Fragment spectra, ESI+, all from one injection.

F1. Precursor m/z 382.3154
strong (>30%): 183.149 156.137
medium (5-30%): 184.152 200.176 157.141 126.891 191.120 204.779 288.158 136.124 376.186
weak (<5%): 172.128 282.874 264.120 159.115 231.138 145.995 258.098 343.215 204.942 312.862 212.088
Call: Best ion formula, uncertain: C20H40N5O2+. This ion alone may not settle the call. Observed at 3.4 min.
Peaks:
- m/z 200.176 C10H22N3O+
- m/z 183.149 C10H19N2O+

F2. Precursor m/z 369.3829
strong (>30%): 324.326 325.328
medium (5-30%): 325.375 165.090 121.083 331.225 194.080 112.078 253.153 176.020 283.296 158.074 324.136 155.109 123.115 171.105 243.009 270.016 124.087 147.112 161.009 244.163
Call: Best ion formula, uncertain: C23H49N2O+. Some main peaks are unassigned, so the spectrum may be mixed. Observed at 6.7 min.

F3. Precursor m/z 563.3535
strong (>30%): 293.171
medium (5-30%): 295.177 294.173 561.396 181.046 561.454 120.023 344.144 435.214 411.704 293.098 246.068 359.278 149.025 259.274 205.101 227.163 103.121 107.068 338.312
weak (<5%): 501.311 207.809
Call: Formula candidates: C27H51N2O10+ 0.11. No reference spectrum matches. Observed at 6.9 min.

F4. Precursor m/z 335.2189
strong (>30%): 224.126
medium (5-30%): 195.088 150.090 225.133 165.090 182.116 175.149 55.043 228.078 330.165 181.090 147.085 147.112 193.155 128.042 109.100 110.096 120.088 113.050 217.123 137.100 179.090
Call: Best ion formula, uncertain: C18H32NaO4+. The call may need more than this one scan. Some main peaks are unassigned, so the spectrum may be mixed. Observed at 7.4 min.

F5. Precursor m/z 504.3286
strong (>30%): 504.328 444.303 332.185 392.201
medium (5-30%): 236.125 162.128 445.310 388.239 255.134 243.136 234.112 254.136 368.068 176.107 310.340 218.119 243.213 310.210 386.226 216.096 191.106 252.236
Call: Small ions: 162.128 C11H16N+. No confident formula. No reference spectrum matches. Observed at 8.0 min.

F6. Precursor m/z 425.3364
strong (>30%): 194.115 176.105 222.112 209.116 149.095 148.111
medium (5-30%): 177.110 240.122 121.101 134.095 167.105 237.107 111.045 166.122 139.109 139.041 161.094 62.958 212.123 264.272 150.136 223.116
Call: Best ion formula, uncertain: C24H45N2O4+. This scan alone may not settle the call. Observed at 8.1 min.

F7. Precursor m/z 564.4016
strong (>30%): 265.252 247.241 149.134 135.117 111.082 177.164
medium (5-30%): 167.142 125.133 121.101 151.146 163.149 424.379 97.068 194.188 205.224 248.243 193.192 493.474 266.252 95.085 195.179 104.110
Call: Small ions: 163.149 C12H19+, 135.117 C10H15+, 125.133 C9H17+, 121.101 C9H13+, 95.085 C7H11+. No confident formula. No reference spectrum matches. Observed at 8.3 min.

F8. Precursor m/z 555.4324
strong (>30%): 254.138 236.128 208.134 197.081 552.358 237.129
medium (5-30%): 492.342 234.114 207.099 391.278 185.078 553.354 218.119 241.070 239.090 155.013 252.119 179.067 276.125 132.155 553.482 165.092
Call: No confident formula. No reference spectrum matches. Observed at 8.6 min.

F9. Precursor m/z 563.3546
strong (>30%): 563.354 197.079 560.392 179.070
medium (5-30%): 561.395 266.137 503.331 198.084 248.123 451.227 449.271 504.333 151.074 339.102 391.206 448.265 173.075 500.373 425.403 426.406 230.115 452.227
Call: Losses from the precursor: C2H4O2 to 503.331. No confident formula. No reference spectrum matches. Observed at 8.8 min.

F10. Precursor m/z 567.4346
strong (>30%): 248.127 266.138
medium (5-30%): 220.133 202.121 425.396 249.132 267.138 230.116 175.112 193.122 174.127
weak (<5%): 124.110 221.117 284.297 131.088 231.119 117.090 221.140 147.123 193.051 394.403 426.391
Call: Small ions: 174.127 C12H16N+. Formula candidates: C32H59N2O6+ 0.12. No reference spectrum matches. Observed at 9.1 min.

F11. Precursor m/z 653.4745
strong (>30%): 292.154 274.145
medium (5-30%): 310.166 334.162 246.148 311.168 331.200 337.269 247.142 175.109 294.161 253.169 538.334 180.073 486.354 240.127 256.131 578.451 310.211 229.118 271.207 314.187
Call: Formula candidates: C36H65N2O8+ 0.20. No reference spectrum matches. Observed at 9.1 min.

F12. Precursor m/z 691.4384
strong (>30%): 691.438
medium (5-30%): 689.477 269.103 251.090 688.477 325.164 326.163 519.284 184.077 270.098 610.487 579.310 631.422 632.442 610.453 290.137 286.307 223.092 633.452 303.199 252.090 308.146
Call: No confident formula. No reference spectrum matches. Observed at 9.2 min.

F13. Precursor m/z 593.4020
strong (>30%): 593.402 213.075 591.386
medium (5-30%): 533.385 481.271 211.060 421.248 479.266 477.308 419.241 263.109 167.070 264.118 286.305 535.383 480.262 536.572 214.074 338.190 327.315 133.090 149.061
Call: Best ion formula, uncertain: C32H58NaO8+. This scan alone may not settle the call. Observed at 9.3 min.

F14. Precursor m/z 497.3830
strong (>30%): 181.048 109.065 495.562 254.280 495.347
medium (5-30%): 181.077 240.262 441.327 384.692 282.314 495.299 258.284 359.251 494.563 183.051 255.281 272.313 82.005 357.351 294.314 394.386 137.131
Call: Small ions: 109.065 C7H9O+. No confident formula. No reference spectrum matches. Observed at 9.5 min.

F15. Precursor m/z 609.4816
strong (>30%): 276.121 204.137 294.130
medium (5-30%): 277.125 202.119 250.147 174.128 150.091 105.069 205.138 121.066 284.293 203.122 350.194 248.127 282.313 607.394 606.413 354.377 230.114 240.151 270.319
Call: Small ions: 174.128 C12H16N+, 121.066 C8H9O+, 105.069 C8H9+. No confident formula. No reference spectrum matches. Observed at 9.6 min.

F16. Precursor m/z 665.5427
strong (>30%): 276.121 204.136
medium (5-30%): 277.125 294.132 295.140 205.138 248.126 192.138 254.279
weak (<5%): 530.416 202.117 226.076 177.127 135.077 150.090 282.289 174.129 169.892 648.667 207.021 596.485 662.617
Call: Best ion formula, uncertain: C39H73N2O6+. Observed at 10.4 min.
Peaks:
- m/z 294.132 C15H20NO5+
- m/z 276.121 C15H18NO4+
- m/z 192.138 C12H18NO+

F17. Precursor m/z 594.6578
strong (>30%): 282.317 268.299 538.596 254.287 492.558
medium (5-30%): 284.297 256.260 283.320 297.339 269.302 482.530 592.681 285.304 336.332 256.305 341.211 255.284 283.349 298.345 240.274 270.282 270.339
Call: Best ion formula, uncertain: C40H84NO+. This scan alone may not settle the call. Some main peaks are unassigned, so the spectrum may be mixed. Observed at 11.8 min.

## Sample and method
Species named by the depositors: Pseudomonas aeruginosa group
Instrument: maXis
Material: sputum culture in artificial CF medium
Health: cystic fibrosis
Setting: pH 5
Data set: WinCF pH Experiments
